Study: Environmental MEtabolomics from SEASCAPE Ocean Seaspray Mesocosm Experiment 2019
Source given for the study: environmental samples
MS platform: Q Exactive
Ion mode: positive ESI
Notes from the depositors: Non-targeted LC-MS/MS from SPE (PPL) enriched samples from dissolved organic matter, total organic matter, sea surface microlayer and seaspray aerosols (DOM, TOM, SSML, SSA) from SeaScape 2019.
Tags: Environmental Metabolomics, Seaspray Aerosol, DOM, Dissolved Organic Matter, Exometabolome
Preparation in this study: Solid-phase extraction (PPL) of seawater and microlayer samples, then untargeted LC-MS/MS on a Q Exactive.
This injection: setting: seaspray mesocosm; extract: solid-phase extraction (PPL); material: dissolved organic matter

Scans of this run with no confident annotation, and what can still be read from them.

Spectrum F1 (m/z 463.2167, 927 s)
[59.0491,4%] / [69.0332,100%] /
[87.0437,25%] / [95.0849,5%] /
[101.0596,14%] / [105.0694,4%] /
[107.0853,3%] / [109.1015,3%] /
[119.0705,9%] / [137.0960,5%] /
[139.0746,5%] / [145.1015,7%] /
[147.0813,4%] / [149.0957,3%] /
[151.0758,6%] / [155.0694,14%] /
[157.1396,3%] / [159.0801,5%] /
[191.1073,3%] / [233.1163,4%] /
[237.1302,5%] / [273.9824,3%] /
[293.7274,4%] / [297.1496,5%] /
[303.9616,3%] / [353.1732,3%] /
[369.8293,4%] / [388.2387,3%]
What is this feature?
C21H35O11+; most likely C21H34O11 as [M+H]+. No structure assigned. Likely class: Carboxylic acids and derivatives.
Ranked candidates for C21H34O11 [M+H]+: COC(=O)CC(C)OC(=O)CC(C)OC(=O)CC(C)OC(=O)CC(C)OC(=O)CC(C)O (in silico), p=19%; none of these, p=81%

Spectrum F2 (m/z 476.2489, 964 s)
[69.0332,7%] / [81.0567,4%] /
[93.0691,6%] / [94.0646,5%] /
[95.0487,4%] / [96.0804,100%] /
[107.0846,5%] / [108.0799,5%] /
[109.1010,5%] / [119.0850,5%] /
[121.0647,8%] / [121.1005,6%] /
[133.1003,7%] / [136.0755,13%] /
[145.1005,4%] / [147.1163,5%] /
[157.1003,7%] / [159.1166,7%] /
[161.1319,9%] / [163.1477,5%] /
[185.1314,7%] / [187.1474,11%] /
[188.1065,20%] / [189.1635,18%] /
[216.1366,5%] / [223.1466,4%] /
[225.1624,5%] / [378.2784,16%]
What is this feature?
Small ions: 161.1319 C12H17+, 136.0755 C8H10NO+, 96.0804 C6H10N+.

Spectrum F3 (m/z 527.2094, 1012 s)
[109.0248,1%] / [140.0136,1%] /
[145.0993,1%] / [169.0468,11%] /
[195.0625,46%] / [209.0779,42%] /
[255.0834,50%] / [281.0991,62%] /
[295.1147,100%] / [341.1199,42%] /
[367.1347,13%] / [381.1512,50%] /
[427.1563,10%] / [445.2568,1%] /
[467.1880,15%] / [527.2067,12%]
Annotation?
Formula candidates: C23H36NaO12+ 0.68. Top candidate: [M+Na]+ of C23H36O12. Assuming C23H36NaO12+: assigned ions: 295.1147 C13H20NaO6+, 281.0991 C12H18NaO6+, 255.0834 C10H16NaO6+. Losses from the precursor: C2H4O2 to 467.1880, C6H10O4 to 381.1512.

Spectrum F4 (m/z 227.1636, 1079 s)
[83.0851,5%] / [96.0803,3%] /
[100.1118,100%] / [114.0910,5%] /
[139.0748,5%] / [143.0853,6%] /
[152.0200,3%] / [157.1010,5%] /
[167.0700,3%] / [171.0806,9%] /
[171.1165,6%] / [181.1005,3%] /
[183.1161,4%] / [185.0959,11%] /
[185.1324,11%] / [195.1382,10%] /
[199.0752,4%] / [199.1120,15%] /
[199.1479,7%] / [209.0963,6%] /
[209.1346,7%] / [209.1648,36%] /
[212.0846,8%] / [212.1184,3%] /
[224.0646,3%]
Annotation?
Best ion formula, uncertain: C13H23O3+. The call may need more than this one scan.

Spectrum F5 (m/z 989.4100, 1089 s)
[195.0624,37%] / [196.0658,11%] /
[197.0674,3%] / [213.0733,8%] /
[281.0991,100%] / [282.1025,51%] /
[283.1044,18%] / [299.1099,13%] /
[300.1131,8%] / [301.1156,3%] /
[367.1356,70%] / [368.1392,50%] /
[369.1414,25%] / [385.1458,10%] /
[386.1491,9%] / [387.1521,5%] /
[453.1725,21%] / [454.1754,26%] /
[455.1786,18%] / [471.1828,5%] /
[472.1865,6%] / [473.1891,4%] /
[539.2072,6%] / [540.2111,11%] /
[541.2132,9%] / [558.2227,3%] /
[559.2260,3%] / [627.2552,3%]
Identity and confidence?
Best ion formula, uncertain: C44H68NaO23+. The selected precursor is its M+2 isotope peak.

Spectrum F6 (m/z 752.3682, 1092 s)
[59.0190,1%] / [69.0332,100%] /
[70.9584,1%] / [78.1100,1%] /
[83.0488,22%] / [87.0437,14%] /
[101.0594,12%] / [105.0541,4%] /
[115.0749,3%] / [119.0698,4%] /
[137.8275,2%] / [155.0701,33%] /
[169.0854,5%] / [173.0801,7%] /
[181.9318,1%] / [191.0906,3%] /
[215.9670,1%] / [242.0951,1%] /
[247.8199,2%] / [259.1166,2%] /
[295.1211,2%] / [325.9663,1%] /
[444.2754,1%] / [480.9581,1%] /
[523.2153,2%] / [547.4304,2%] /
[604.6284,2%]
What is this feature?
Fragments: 155.0701 C8H11O3+, 69.0332 C4H5O+. C34H58NO17+; most likely C34H54O17 as [M+NH4]+. No structure assigned. Likely class: Carboxylic acids and derivatives.
Ranked candidates for C34H54O17 [M+NH4]+: CCOC(=O)CC(C)OC(=O)CC(C)OC(=O)CC(C)OC(=O)CC(C)OC(=O)CC(C)OC(=O)CC(C)OC(=O)CC(C)OC(=O)CC(C)O (in silico), p=21%; none of these, p=79%

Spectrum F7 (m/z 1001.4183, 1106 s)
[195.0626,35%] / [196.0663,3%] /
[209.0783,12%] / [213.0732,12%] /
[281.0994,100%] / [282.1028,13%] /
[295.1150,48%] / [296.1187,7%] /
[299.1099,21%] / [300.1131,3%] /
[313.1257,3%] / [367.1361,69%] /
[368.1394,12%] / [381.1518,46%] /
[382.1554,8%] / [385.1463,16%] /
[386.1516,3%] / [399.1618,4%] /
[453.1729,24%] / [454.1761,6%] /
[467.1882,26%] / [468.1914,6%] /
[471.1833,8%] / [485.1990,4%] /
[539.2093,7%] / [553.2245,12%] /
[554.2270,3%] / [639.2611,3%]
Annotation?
Peaks explained: 381.1518 C17H26NaO8+, 367.1361 C16H24NaO8+, 295.1150 C13H20NaO6+, 281.0994 C12H18NaO6+. Best ion formula, uncertain: C45H70NaO23+.

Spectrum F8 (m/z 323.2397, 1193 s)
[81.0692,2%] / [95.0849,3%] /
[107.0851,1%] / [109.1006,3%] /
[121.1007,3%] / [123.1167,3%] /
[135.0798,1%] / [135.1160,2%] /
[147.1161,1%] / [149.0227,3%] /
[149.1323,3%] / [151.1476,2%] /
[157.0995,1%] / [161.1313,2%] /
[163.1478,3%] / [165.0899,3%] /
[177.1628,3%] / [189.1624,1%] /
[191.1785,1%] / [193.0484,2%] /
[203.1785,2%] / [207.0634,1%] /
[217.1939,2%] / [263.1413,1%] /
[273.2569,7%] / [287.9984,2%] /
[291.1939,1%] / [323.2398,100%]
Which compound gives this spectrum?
Formula candidates: C20H35OS+ 0.31. Small ions: 163.1478 C12H19+, 123.1167 C9H15+, 121.1007 C9H13+.
